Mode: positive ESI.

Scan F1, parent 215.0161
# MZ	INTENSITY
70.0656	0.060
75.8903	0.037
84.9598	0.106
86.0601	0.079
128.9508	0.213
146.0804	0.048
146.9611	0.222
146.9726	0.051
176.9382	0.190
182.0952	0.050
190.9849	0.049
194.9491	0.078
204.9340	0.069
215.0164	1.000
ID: Reads as inorganic or metal-containing ion. Confidence 0.80. RT 100 s.

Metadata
Instrument: Q Exactive
Method: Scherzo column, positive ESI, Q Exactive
Run type: blank
Project: Tomato Endophyte Positive Mode
